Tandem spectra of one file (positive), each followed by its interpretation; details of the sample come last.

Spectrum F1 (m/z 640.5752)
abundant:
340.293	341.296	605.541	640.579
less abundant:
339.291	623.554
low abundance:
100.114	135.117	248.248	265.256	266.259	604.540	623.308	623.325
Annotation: Ion formula probably C39H76NO5+. The selected precursor is its M+2 isotope peak. (p = 0.81). Retention 478 s.

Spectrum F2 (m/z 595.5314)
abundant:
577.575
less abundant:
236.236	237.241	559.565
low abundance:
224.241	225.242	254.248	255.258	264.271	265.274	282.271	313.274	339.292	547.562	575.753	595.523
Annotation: Ion formula probably C37H71O5+. Much of the strong signal is not assigned to this ion. Retention 477 s.

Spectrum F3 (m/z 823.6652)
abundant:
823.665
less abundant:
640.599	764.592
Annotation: Lipid SM 41:1;O2 (C46H93N2O6P, [M+Na]+); chains and positions are not fixed. (p = 0.95). Retention 480 s.
Peak formulas, by exact mass: 823.665: C46H93N2NaO6P+ precursor; 764.592: C43H84NNaO6P+ (C3H9N lost)

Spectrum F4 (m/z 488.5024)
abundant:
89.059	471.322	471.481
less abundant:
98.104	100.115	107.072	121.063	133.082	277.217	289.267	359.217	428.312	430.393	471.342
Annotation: Ion formula probably C30H66NO3+. This scan alone may not settle the call. Retention 484 s.

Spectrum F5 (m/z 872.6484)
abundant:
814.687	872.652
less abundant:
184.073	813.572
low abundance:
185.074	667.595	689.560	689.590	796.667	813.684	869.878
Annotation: Ion formula C50H92NNaO7P+; adduct and structure open. Retention 468 s.

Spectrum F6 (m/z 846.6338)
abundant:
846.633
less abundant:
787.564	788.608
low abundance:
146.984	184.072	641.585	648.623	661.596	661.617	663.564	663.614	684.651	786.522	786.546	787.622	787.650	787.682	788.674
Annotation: C48H90NNaO7P+; most likely C48H90NO7P as [M+Na]+. No structure assigned. Class: Glycerophospholipids. (p = 0.86). Retention 467 s.
Peak formulas, by exact mass: 846.633: C48H90NNaO7P+ precursor; 787.564: C45H81NaO7P+ (C3H9N lost)

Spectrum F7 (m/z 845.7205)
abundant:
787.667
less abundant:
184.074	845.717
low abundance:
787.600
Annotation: Ion formula probably C48H97N2O9+. This ion alone may not settle the call. (p = 0.73). Retention 462 s.
Peak formulas, by exact mass: 845.717: C48H97N2O9+ precursor; 787.667: C46H91O9+ (C2H6N2 lost); 184.074: C9H12O4+•

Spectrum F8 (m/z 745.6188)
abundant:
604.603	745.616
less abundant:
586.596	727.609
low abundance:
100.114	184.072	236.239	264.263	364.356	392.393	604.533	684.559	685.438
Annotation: Precursor loses H2O to 727.609, C2H8NO4P to 604.603. Retention 464 s.

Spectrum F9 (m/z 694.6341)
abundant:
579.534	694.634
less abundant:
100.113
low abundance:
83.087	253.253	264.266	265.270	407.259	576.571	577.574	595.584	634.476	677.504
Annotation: Ion formula probably C43H84NO5+. (p = 0.70). Retention 475 s.
Peak formulas, by exact mass: 694.634: C43H84NO5+ precursor; 579.534: C37H71O4+ (C6H13NO lost); 577.574: C42H73+ (CH11NO5 lost)

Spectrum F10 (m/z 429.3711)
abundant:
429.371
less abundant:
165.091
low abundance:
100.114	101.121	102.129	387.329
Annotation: Ion formula C29H49O2+; adduct and structure open. This scan alone may not settle the call. (p = 0.91). Retention 476 s.
Peak formulas, by exact mass: 429.371: C29H49O2+ precursor; 165.091: C10H13O2+

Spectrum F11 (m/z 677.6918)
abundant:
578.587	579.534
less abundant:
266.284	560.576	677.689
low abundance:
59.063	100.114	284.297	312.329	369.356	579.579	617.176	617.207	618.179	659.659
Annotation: Reads as inorganic or metal-containing ion. (p = 0.80). Retention 484 s.

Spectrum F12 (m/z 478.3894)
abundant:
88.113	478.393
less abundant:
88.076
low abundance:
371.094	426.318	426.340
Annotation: Ion formula probably C29H52NO4+. Class: Steroids and steroid derivatives. This scan alone may not settle the call. (p = 0.84). Retention 463 s.
Peak formulas, by exact mass: 478.393: C29H52NO4+ precursor; 88.113: C5H14N+; 88.076: C4H10NO+

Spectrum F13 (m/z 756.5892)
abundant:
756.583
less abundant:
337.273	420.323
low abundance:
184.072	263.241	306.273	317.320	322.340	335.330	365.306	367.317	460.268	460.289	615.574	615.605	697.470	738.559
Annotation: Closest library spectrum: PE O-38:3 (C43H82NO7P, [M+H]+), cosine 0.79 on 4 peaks; too weak to name it. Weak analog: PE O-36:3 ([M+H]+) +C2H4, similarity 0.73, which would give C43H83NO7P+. Retention 471 s.

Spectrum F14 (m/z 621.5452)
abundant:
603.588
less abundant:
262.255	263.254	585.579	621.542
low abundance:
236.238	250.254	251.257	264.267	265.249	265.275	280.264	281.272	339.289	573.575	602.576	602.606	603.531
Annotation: Ion formula probably C39H73O5+. Much of the strong signal is not assigned to this ion. Retention 482 s.

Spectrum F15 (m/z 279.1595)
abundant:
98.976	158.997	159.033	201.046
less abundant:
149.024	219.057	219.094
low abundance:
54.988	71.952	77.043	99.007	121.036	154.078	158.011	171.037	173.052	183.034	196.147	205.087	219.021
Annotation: Likely calcium adduct ion: CaC10H27N2O4+. (p = 0.73). Retention 469 s.

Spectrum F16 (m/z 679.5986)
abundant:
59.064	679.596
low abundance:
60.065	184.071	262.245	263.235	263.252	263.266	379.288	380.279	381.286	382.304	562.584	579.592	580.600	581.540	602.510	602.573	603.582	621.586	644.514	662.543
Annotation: Ion formula probably C41H79N2O5+. This ion alone may not settle the call. Retention 482 s.

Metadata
This injection: method: reversed-phase LC-MS, positive mode, QTOF; run type: pooled QC
Dataset: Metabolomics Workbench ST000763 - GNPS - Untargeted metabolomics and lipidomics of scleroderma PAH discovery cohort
